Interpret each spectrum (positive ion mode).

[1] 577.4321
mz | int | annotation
85.1011 | 29 | 
89.0565 | 30 | 
95.0824 | 27 | 
227.1986 | 120 | C14H27O2+
228.2061 | 31 | 
255.2290 | 87 | 
311.2943 | 1000 | C20H39O2+
312.2979 | 231 | 
575.3810 | 23 | 
Assignment: Ion formula probably C31H61O9+. Confidence 0.83. Observed at 6.9 min.

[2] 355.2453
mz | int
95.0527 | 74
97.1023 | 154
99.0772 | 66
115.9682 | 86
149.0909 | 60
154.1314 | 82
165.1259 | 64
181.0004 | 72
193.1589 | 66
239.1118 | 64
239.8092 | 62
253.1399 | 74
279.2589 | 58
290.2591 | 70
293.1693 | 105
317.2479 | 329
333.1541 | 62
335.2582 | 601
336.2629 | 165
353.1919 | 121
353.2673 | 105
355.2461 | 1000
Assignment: Small ions: 149.0909 C5H13N2O3+. Observed at 4.6 min.

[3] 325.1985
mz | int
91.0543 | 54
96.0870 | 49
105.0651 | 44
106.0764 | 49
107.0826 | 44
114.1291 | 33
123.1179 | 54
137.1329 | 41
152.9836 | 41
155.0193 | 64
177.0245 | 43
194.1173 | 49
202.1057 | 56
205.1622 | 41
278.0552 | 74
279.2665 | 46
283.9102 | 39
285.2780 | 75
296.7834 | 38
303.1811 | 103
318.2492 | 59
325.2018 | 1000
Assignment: Small ions: 105.0651 C3H9N2O2+, 91.0543 C7H7+. Possible markers: 91.0543 (benzyl or tropylium). Observed at 4.6 min.

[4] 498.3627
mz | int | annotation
89.0597 | 42 | C4H9O2+
103.0394 | 26 | 
199.1688 | 1000 | C12H23O2+
200.1711 | 152 | 
481.3349 | 36 | 
495.2553 | 29 | 
Assignment: Likely CCCCCCCCCC(=O)OCCOCCOCCOCCOCCOCCOCCO (C24H48O9, [M+NH4]+). Likely class: Fatty Acyls. Confidence 0.71. Observed at 3.7 min.
Possible structures for C24H48O9 [M+NH4]+ (probability): CCCCCCCCCC(=O)OCCOCCOCCOCCOCCOCCOCCO 0.71; other 0.29

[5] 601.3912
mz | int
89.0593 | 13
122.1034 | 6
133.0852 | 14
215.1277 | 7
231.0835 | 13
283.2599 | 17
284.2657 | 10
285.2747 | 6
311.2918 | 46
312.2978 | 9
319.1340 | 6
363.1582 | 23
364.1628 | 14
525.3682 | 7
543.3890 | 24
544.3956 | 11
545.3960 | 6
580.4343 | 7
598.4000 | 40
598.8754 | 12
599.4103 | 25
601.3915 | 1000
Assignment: Composition C30H58NaO10+; not identified further. This scan alone may not settle the call. Observed at 5.7 min.

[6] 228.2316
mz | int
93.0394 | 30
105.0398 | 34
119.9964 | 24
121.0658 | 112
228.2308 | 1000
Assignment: Ion formula probably C14H30NO+. Observed at 4.7 min.

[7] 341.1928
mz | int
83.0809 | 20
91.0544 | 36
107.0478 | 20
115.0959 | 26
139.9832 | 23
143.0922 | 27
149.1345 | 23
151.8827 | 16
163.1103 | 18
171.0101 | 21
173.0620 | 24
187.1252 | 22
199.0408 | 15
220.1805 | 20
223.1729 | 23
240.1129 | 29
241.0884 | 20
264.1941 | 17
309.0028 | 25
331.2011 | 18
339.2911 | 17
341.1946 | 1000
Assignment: Small ions: 143.0922 C5H11N4O+, 91.0544 C7H7+. Possible markers: 91.0544 (benzyl or tropylium). Observed at 3.9 min.

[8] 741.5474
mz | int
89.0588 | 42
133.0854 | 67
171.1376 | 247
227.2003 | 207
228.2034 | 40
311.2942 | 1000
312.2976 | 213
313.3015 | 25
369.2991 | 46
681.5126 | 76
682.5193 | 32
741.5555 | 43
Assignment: Small ions: 171.1376 C10H19O2+, 133.0854 C6H13O3+. Observed at 6.2 min.

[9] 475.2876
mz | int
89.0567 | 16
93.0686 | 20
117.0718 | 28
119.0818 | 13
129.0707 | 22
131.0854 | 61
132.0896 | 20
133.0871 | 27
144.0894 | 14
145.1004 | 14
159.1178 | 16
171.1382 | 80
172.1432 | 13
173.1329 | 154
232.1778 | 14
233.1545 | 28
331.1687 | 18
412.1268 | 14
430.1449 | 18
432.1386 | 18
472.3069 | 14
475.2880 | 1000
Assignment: Small ions: 145.1004 C11H13+, 131.0854 C10H11+. Observed at 3.2 min.

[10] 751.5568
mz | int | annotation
171.1378 | 998 | C10H19O2+
172.1405 | 101 | 
199.1690 | 590 | C12H23O2+
200.1726 | 73 | 
215.1647 | 23 | 
227.2004 | 584 | C14H27O2+
228.2033 | 88 | 
255.2311 | 1000 | C16H31O2+
256.2355 | 154 | 
339.3266 | 38 | 
Assignment: Ion formula probably C40H79O12+. Confidence 0.50. Observed at 6.7 min.
Possible structures for C40H78O12 [M+H]+ (probability): CCCCCCCCCCCCCC(=O)OCCOCCOCCOCCOCCOCCOCCOCCOCCOC(=O)CCCCCCC (in silico) 0.23; other 0.77

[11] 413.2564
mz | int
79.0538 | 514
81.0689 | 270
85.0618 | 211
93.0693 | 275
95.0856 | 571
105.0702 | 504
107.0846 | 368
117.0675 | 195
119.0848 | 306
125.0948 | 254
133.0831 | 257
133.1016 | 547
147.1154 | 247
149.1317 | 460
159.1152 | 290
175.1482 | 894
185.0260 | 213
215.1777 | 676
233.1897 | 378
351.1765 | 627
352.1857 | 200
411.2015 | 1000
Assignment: Small ions: 149.1317 C11H17+, 119.0848 C9H11+, 107.0846 C8H11+, 105.0702 C8H9+, 95.0856 C7H11+, 93.0693 C7H9+, 81.0689 C6H9+, 79.0538 C6H7+. Observed at 3.5 min.

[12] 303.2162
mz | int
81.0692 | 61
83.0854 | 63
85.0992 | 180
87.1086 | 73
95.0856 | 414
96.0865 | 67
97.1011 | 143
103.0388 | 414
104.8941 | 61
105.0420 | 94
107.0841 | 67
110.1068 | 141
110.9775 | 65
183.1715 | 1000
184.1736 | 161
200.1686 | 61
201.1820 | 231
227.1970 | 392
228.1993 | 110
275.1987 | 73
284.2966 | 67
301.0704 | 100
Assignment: Composition C16H31O5+; not identified further. This scan alone may not settle the call. Some main peaks are unassigned, so the spectrum may be mixed. Observed at 4.6 min.

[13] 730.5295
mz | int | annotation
89.0590 | 51 | C4H9O2+
103.0382 | 32 | 
133.0847 | 70 | C6H13O3+
177.1125 | 34 | 
255.2313 | 1000 | C16H31O2+
256.2344 | 149 | 
257.2383 | 21 | 
387.3081 | 21 | 
669.4771 | 30 | 
713.5047 | 28 | 
730.5303 | 74 | C36H76NO13+ precursor
Assignment: [M+NH4]+ of C36H72O13; probably CCCCCCCCCCCCCC(=O)OCCOCCOCCOCCOCCOCCOCCOCCOCCOCCOCCO or a near isomer. Likely class: Fatty Acyls. Confidence 0.73. Observed at 4.8 min.
Possible structures for C36H72O13 [M+NH4]+ (probability): CCCCCCCCCCCCCC(=O)OCCOCCOCCOCCOCCOCCOCCOCCOCCOCCOCCO 0.73; other 0.27

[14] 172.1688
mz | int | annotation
88.0763 | 185 | C4H10NO+
116.1049 | 111 | 
154.0917 | 70 | 
154.1590 | 89 | C10H20N+
172.1703 | 1000 | C10H22NO+ precursor
Assignment: Ion C10H22NO+, likely [M+H]+ of C10H21NO; structure open. Confidence 0.89. Observed at 3.4 min.
Possible structures for C10H21NO [M+H]+ (probability): Decanamide, CCCCCCCCCC(N)=O 0.41; CCCCCC(=O)NCC(C)C 0.03; other 0.56

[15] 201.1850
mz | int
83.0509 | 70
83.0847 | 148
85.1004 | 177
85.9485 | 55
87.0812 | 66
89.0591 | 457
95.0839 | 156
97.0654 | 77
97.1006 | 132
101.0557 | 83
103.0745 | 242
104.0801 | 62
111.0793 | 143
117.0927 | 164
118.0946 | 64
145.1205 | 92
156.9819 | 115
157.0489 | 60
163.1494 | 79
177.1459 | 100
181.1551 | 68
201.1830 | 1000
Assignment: Composition C12H25O2+; not identified further. Observed at 4.8 min.

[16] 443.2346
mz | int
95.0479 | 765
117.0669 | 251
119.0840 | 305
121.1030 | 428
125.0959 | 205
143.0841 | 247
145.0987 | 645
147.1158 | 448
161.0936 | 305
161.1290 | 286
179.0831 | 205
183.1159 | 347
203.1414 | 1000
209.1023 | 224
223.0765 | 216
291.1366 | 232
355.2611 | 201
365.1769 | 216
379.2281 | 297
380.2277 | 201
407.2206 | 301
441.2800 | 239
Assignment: Small ions: 147.1158 C11H15+, 125.0959 C8H13O+. Observed at 3.1 min.

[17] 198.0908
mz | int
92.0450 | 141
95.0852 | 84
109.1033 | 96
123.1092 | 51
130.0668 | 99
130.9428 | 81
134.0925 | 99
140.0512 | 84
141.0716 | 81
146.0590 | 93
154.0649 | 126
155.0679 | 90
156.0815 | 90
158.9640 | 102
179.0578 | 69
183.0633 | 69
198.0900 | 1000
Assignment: Ion formula probably C13H12NO+. This scan alone may not settle the call. Observed at 3.4 min.

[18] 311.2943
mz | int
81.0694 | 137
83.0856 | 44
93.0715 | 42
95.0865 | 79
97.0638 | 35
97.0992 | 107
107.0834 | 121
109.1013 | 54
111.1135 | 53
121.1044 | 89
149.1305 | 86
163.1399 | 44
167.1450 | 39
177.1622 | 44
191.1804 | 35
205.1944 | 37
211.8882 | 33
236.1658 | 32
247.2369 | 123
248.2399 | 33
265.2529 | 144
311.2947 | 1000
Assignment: Composition C20H39O2+; not identified further. Possibly formed in the source. Observed at 6.2 min.

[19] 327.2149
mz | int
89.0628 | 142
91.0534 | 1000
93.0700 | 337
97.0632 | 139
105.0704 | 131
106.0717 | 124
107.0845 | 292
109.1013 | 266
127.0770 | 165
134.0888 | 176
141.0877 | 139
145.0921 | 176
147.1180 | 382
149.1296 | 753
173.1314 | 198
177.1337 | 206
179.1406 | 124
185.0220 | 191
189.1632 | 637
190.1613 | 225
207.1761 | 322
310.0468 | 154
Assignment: Small ions: 173.1314 C13H17+, 109.1013 C8H13+, 107.0845 C8H11+, 93.0700 C7H9+, 91.0534 C7H7+. Possible markers: 91.0534 (benzyl or tropylium). Observed at 3.5 min.

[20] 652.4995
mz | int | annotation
171.1375 | 913 | C10H19O2+
172.1412 | 92 | 
199.1684 | 95 | C12H23O2+
227.1997 | 1000 | C14H27O2+
228.2025 | 151 | 
311.2929 | 37 | 
457.2751 | 23 | 
652.4993 | 382 | C34H70NO10+ precursor
Assignment: Tentatively CCCCCCCCCCCC(=O)OCCOCCOCCOCCOCCOCCOCCOC(=O)CCCCCCC or a related isomer (C34H66O10, [M+NH4]+). Confidence 0.68. Observed at 6.4 min.
Possible structures for C34H66O10 [M+NH4]+ (probability): CCCCCCCCCCCC(=O)OCCOCCOCCOCCOCCOCCOCCOC(=O)CCCCCCC 0.68; other 0.32

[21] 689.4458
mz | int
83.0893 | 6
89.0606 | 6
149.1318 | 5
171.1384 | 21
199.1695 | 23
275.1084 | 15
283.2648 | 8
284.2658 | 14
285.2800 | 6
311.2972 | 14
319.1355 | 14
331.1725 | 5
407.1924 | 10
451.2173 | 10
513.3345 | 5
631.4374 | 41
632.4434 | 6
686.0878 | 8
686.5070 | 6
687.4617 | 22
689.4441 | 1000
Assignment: Composition C34H66NaO12+; not identified further. This scan alone may not settle the call. Observed at 5.5 min.

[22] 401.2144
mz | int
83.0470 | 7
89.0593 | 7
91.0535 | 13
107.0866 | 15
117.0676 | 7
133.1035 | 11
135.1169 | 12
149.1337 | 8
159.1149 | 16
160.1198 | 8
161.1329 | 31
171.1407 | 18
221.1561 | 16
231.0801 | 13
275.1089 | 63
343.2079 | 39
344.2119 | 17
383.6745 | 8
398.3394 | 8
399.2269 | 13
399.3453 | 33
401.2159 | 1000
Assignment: Small ions: 135.1169 C10H15+, 91.0535 C7H7+, 89.0593 C4H9O2+. Possible markers: 91.0535 (benzyl or tropylium). Observed at 3.3 min.

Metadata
Sample origin: Homo sapiens
Instrument: maXis
Study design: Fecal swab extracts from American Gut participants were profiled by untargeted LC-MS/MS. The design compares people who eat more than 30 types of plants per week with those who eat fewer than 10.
Material: feces (swab extract)
Extract: 90% ethanol-water
Dataset: AMG Veg 500 09222016
Accession: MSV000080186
